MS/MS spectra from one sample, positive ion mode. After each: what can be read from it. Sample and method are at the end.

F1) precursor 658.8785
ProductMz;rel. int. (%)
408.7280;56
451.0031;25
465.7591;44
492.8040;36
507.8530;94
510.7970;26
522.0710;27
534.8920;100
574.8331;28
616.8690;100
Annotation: Likely inorganic or metal-containing ion. Estimated probability 0.65. tR 3326 s.

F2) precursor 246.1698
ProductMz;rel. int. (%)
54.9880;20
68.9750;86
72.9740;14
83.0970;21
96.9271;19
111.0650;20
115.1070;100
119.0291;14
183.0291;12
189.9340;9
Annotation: Ion formula probably C12H24NO4+. Some main peaks are unassigned, so the spectrum may be mixed. tR 3326 s.

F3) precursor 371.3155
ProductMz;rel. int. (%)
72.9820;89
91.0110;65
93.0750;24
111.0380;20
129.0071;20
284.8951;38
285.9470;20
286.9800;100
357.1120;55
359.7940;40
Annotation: Ion formula probably C22H43O4+. Some main peaks are unassigned, so the spectrum may be mixed. tR 3326 s.

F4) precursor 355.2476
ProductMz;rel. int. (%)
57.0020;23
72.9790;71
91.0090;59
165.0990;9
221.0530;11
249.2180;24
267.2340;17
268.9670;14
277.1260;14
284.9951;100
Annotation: Likely siloxane background ion. This scan alone may not settle the call. Estimated probability 0.93. tR 3328 s.

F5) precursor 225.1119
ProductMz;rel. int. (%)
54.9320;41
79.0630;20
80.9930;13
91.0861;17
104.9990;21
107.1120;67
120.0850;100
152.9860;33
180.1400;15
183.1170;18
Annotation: Ion formula C12H17O4+; adduct and structure open. This scan alone may not settle the call. Some main peaks are unassigned, so the spectrum may be mixed. tR 3328 s.

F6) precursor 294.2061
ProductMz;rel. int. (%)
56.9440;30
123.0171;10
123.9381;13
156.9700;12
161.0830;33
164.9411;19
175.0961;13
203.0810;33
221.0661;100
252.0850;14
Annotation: Ion formula probably C17H28NO3+. Some main peaks are unassigned, so the spectrum may be mixed. tR 3328 s.

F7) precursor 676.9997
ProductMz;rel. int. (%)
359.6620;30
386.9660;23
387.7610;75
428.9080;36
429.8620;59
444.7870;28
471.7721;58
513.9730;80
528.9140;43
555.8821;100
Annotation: Likely inorganic or metal-containing ion. Estimated probability 0.65. tR 3328 s.

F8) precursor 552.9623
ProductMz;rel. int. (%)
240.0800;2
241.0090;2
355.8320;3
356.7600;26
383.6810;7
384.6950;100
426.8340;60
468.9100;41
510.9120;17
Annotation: Likely inorganic or metal-containing ion. Estimated probability 0.65. tR 3328 s.

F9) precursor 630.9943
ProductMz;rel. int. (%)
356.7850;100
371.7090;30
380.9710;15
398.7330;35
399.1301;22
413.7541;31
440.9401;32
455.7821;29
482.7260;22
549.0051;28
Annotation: Likely inorganic or metal-containing ion. Estimated probability 0.65. tR 3328 s.

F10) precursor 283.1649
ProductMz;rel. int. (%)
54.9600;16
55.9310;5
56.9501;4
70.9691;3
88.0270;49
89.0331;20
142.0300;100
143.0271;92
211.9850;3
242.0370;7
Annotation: Ion formula probably C14H23N2O4+. This scan alone may not settle the call. tR 3328 s.

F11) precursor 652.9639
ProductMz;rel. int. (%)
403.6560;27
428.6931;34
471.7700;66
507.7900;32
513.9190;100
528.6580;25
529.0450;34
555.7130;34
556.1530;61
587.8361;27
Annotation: Likely inorganic or metal-containing ion. Estimated probability 0.65. tR 3329 s.

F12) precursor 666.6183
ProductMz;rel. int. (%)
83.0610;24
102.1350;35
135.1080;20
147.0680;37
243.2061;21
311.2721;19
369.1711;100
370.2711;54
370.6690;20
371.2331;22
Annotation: Ion formula C45H80NO2+; adduct and structure open. This scan alone may not settle the call. Some main peaks are unassigned, so the spectrum may be mixed. tR 3329 s.

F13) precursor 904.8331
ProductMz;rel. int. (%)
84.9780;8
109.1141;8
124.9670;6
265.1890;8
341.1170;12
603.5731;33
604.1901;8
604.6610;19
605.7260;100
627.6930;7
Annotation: Ion formula probably C57H110NO6+. tR 3329 s.

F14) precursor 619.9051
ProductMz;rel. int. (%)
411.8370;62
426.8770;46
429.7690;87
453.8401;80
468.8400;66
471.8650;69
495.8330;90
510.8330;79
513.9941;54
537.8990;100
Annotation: Likely inorganic or metal-containing ion. Estimated probability 0.65. tR 3329 s.

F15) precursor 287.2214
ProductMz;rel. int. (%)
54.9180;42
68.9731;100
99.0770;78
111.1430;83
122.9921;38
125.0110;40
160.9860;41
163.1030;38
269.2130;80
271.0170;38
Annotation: Ion formula probably C16H31O4+. Some main peaks are unassigned, so the spectrum may be mixed. tR 3330 s.

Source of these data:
Source: Homo sapiens
MS platform: Orbitrap Eclipse
Run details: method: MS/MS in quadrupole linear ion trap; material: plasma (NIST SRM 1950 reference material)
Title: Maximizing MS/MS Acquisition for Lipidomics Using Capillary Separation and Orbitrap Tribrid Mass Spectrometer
